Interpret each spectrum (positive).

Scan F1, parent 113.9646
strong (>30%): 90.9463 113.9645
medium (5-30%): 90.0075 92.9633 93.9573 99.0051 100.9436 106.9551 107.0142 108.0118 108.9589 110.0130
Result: Likely iron adduct ion: FeC2H4NO+. Confidence 0.96. Elutes at 11.5 min.

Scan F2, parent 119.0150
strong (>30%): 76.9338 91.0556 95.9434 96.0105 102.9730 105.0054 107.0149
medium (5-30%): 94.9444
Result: Reads as inorganic or metal-containing ion. A better scan would help confirm this. Confidence 0.72. Elutes at 11.6 min.

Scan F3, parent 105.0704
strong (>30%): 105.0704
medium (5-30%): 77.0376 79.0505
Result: Ion formula C8H9+; adduct and structure open. A better scan would help confirm this. Elutes at 11.8 min.

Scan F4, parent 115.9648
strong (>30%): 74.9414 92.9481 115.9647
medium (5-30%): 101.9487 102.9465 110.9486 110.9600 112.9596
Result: Reads as inorganic or metal-containing ion. Confidence 0.80. Elutes at 12.1 min.

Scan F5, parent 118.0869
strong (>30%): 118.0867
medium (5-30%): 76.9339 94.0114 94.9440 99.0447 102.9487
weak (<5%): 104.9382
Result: Best ion formula, uncertain: C5H12NO2+. Elutes at 12.2 min.

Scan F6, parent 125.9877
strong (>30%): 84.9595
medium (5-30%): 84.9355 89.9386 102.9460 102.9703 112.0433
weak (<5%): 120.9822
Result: Likely calcium adduct ion: CaC3H4NO2+. A better scan would help confirm this. Confidence 0.82. Elutes at 12.4 min.

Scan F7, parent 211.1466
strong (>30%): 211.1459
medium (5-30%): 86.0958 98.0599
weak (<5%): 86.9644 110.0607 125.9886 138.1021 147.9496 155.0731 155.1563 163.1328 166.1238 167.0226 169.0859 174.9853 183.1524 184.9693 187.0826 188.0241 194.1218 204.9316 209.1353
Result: Ion formula C11H19N2O2+; adduct and structure open. A better scan would help confirm this. Elutes at 12.4 min.

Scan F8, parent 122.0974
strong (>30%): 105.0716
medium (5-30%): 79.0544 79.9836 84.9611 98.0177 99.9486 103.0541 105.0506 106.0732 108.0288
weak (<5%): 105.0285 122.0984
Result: Ion formula C8H12N+; adduct and structure open. A better scan would help confirm this. Elutes at 12.5 min.

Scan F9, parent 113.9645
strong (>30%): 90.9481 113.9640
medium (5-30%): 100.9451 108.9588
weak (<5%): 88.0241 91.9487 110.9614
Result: Likely iron adduct ion: FeC2H4NO+. Confidence 0.96. Elutes at 12.7 min.

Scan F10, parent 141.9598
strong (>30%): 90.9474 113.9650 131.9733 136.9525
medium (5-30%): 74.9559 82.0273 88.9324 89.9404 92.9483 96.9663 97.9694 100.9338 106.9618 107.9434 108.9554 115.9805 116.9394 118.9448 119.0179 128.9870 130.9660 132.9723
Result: Reads as inorganic or metal-containing ion. A better scan would help confirm this. Confidence 0.78. Elutes at 12.7 min.

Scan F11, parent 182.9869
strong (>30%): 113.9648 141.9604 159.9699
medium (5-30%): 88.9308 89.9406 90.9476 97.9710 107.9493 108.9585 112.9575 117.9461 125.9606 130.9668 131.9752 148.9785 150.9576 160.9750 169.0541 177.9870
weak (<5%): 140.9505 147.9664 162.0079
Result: Reads as inorganic or metal-containing ion. Confidence 0.80. Elutes at 12.7 min.

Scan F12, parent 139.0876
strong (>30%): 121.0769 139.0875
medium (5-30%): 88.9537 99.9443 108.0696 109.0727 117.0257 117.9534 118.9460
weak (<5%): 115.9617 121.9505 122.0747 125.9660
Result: Ion formula C7H11N2O+; adduct and structure open. A better scan would help confirm this. Elutes at 12.9 min.

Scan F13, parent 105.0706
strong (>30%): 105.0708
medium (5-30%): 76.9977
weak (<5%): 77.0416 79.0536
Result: Ion formula C8H9+; adduct and structure open. A better scan would help confirm this. Elutes at 12.9 min.

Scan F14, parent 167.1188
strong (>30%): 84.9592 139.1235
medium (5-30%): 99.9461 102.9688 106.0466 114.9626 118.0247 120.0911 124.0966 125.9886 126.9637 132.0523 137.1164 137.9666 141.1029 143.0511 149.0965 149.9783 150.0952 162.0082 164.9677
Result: Best ion formula, uncertain: C9H15N2O+. A better scan would help confirm this. Much of the strong signal is not assigned to this ion. Elutes at 13.0 min.

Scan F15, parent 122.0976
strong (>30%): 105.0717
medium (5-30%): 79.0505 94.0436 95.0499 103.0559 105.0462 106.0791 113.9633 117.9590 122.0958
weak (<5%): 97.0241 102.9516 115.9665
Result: Ion formula C8H12N+; adduct and structure open. A better scan would help confirm this. Elutes at 13.0 min.

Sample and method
Acquired on: maXis 4G
Run type: blank
Study: AMG Bloom Attack
Repository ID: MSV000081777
